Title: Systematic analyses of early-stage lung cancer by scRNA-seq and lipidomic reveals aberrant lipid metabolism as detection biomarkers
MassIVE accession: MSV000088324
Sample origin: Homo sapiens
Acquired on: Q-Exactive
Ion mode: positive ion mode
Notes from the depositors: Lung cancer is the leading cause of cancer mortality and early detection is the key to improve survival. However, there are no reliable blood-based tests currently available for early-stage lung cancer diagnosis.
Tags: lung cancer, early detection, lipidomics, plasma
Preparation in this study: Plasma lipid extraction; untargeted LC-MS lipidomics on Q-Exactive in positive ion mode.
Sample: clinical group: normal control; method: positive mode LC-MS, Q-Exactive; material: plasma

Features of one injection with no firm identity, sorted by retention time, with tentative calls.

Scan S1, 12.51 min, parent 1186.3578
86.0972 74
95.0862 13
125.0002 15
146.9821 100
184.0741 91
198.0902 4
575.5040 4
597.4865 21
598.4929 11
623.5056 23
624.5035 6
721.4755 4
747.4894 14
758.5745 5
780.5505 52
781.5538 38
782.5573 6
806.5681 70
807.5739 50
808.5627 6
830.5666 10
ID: Fragments with one fitting formula: 95.0862 C7H11+, 86.0972 C5H12N+. Formula: undetermined. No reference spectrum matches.

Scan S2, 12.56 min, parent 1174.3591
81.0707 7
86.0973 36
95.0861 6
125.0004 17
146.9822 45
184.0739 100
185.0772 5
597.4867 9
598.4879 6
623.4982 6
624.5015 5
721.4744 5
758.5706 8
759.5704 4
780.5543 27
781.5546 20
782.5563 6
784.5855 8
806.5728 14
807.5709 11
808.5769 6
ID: Fragments with one fitting formula: 95.0861 C7H11+, 86.0973 C5H12N+, 81.0707 C6H9+. Formula: undetermined. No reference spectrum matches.

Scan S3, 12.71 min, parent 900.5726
71.0737 4
81.0707 5 C6H9+
85.1017 4 C6H13+
86.0973 51 C5H12N+
91.9301 15
95.0861 5 C7H11+
125.0003 5
146.9823 58 C2H5NaO4P+
184.0739 100
311.2953 63 C20H39O2+
649.5184 17
650.5258 4
773.4989 7
784.5872 8
831.5704 4
832.5844 51
833.5871 24
ID: Ion formula probably C49H84NNaO10P+. Another ion of the same compound would help confirm this. (p = 0.61)

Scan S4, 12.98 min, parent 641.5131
57.0707 26 C4H9+
67.0551 59 C5H7+
69.0707 29 C5H9+
71.0862 25 C5H11+
73.0292 14 C3H5O2+
79.0548 14 C6H7+
81.0708 78 C6H9+
83.0862 41 C6H11+
88.1128 14
91.9316 67
93.0703 40 C7H9+
95.0862 55 C7H11+
97.1018 13 C7H13+
102.1284 11
105.0705 13 C8H9+
107.0862 16 C8H11+
109.1018 13 C8H13+
119.0860 23 C9H11+
121.1019 14 C9H13+
123.1169 11 C9H15+
131.0857 24 C10H11+
133.1015 16 C10H13+
135.1171 10 C10H15+
145.1017 28 C11H13+
147.1169 13 C11H15+
171.1175 12 C13H15+
203.1792 26 C15H23+
269.2278 13 C20H29+
287.2367 34 C20H31O+
337.2751 49 C21H37O3+
339.2904 15 C21H39O3+
341.3051 31 C21H41O3+
361.2758 10 C23H37O3+
605.5533 61
606.5544 15
641.5135 100 C41H69O5+ precursor
ID: Ion C41H69O5+, likely [M+H]+ of C41H68O5; structure open. (p = 0.96)

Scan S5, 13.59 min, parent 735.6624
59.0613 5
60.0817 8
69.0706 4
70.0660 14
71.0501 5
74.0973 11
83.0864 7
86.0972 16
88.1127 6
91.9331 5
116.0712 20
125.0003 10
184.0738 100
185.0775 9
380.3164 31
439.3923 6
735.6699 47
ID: Fragments with one fitting formula: 116.0712 C5H10NO2+, 88.1127 C5H14N+, 86.0972 C5H12N+, 83.0864 C6H11+, 74.0973 C4H12N+, 70.0660 C4H8N+, 60.0817 C3H10N+. Formula: undetermined. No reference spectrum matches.

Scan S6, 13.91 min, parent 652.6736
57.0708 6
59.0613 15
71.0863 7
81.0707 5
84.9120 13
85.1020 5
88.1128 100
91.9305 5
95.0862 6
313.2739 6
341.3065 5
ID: Fragments with one fitting formula: 95.0862 C7H11+, 88.1128 C5H14N+, 71.0863 C5H11+, 59.0613 C2H7N2+, 57.0708 C4H9+. Formula candidates: C46H86N+ (score 0.09, explains 62%). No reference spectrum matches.

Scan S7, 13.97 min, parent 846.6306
59.0614 8
71.0864 6 C5H11+
85.1020 5 C6H13+
86.0972 23 C5H12N+
125.0004 8
146.9821 13 C2H5NaO4P+
184.0739 100
185.0772 6
787.5605 5 C45H81NaO7P+ loss of C3H9N
788.6180 10
846.6393 14 C48H90NNaO7P+ precursor
ID: Ion formula probably C48H90NNaO7P+. Likely class: Glycerophospholipids. Another ion of the same compound would help confirm this. (p = 0.89)

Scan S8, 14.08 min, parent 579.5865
59.0613 26 C2H7N2+
88.1125 7 C5H14N+
91.9292 5
266.2840 20 C18H36N+
267.2880 9
282.2797 11 C18H36NO+
295.3119 24 C19H39N2+
296.2952 100 C19H38NO+
297.2986 10
309.3275 23 C20H41N2+
310.3110 87 C20H40NO+
311.3150 12
312.3244 7
313.3226 15 C19H41N2O+
324.3266 9 C21H42NO+
327.3380 12 C20H43N2O+
579.5862 47 C37H75N2O2+ precursor
ID: [M+H]+ of C37H74N2O2; probably N-[2-(heptadecanoylamino)ethyl]octadecanamide, CCCCCCCCCCCCCCCCCC(=O)NCCNC(=O)CCCCCCCCCCCCCCCC or a near isomer. (p = 0.72).
Candidates for C37H74N2O2 [M+H]+, with the chance of each: N-[2-(heptadecanoylamino)ethyl]octadecanamide, CCCCCCCCCCCCCCCCCC(=O)NCCNC(=O)CCCCCCCCCCCCCCCC: 0.72 | none of these: 0.28

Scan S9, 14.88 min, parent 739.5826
55.0550 7 C4H7+
57.0707 3 C4H9+
58.0658 2
59.0613 26
60.0815 1
61.9234 1
67.0550 8 C5H7+
69.0706 6 C5H9+
71.0862 5 C5H11+
79.0548 2 C6H7+
81.0706 12 C6H9+
83.0862 2 C6H11+
85.1017 2 C6H13+
88.1128 17
91.9323 6
93.0704 2 C7H9+
95.0863 11 C7H11+
97.1019 13 C7H13+
102.1285 18
105.0701 1 C8H9+
109.1017 5 C8H13+
114.0919 3
123.1171 2 C9H15+
135.1170 1 C10H15+
184.0757 1
282.2800 7
369.3508 4
437.3683 2 C27H49O4+
459.3482 2
461.3647 3
483.3461 3 C29H48NaO4+
572.9796 1
575.5031 3
597.4875 2
628.9803 1
739.5852 100 C45H80NaO6+ precursor
ID: Ion formula C45H80NaO6+; adduct and structure open. Another ion of the same compound would help confirm this. (p = 0.90)

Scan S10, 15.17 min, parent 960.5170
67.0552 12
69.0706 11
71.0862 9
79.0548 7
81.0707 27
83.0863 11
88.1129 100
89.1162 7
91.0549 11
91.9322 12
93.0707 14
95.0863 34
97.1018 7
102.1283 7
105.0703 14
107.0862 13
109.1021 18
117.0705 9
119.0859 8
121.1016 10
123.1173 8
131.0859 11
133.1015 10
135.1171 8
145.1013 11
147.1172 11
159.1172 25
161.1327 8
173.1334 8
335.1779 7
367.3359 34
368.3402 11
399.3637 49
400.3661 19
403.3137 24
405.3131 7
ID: Fragments with one fitting formula: 173.1334 C13H17+, 131.0859 C10H11+, 123.1173 C9H15+, 121.1016 C9H13+, 119.0859 C9H11+, 117.0705 C9H9+, 109.1021 C8H13+, 107.0862 C8H11+, 105.0703 C8H9+, 102.1283 C6H16N+, 97.1018 C7H13+, 95.0863 C7H11+, 93.0707 C7H9+, 91.0549 C7H7+, 88.1129 C5H14N+, 83.0863 C6H11+, 81.0707 C6H9+, 79.0548 C6H7+, 71.0862 C5H11+, 69.0706 C5H9+, 67.0552 C5H7+. Formula: undetermined. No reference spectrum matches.

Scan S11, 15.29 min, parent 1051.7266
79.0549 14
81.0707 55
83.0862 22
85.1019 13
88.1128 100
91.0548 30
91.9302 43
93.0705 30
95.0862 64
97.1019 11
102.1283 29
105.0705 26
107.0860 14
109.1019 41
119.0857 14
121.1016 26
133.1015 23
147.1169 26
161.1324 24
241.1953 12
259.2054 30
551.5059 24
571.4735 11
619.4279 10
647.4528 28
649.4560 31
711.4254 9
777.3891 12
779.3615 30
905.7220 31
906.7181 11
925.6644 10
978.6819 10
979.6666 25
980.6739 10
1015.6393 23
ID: Fragments with one fitting formula: 121.1016 C9H13+, 109.1019 C8H13+, 107.0860 C8H11+, 105.0705 C8H9+, 102.1283 C6H16N+, 97.1019 C7H13+, 95.0862 C7H11+, 93.0705 C7H9+, 91.0548 C7H7+, 88.1128 C5H14N+, 85.1019 C6H13+, 83.0862 C6H11+, 81.0707 C6H9+, 79.0549 C6H7+. Formula: undetermined. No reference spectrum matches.

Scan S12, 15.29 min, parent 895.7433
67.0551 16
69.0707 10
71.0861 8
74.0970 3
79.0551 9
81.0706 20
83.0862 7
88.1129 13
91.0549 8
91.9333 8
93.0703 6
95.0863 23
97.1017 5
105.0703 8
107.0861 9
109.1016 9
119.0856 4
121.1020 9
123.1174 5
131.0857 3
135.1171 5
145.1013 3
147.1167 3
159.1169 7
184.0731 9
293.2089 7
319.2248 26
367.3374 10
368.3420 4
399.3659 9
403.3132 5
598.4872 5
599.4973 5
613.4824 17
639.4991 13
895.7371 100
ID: Fragments with one fitting formula: 123.1174 C9H15+, 121.1020 C9H13+, 109.1016 C8H13+, 107.0861 C8H11+, 105.0703 C8H9+, 97.1017 C7H13+, 95.0863 C7H11+, 93.0703 C7H9+, 91.0549 C7H7+, 88.1129 C5H14N+, 83.0862 C6H11+, 81.0706 C6H9+, 79.0551 C6H7+, 74.0970 C4H12N+, 71.0861 C5H11+, 69.0707 C5H9+, 67.0551 C5H7+. Formula: undetermined. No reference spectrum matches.

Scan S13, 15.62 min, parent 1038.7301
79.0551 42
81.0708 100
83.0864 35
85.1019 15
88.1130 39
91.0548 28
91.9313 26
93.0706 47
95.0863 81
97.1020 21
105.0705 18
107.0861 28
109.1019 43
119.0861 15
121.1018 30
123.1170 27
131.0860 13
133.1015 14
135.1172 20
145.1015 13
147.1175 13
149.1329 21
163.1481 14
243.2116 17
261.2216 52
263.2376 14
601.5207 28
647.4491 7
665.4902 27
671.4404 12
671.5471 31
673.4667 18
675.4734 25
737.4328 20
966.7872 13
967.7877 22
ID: Fragments with one fitting formula: 147.1175 C11H15+, 135.1172 C10H15+, 131.0860 C10H11+, 121.1018 C9H13+, 119.0861 C9H11+, 109.1019 C8H13+, 107.0861 C8H11+, 105.0705 C8H9+, 97.1020 C7H13+, 95.0863 C7H11+, 93.0706 C7H9+, 91.0548 C7H7+, 88.1130 C5H14N+, 85.1019 C6H13+, 83.0864 C6H11+, 81.0708 C6H9+, 79.0551 C6H7+. Formula: undetermined. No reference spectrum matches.

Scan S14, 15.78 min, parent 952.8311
74.0973 4
81.0707 4 C6H9+
88.1128 32
102.1284 100
ID: Ion formula probably C61H110NO6+. This scan alone may not settle the call. (p = 0.80)

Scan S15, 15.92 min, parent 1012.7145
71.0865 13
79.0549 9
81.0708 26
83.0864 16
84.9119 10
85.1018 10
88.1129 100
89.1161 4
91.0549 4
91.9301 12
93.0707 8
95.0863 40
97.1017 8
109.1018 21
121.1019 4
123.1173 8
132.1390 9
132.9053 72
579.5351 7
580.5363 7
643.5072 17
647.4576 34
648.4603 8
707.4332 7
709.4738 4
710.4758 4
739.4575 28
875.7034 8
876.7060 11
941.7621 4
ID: Fragments with one fitting formula: 132.1390 C7H18NO+, 123.1173 C9H15+, 109.1018 C8H13+, 97.1017 C7H13+, 95.0863 C7H11+, 93.0707 C7H9+, 88.1129 C5H14N+, 85.1018 C6H13+, 83.0864 C6H11+, 81.0708 C6H9+, 79.0549 C6H7+, 71.0865 C5H11+. Formula: undetermined. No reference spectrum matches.

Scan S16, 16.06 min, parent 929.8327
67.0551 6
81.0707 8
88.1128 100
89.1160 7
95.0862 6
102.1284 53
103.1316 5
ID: Fragments with one fitting formula: 102.1284 C6H16N+, 95.0862 C7H11+, 88.1128 C5H14N+, 81.0707 C6H9+, 67.0551 C5H7+. Formula: undetermined. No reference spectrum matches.
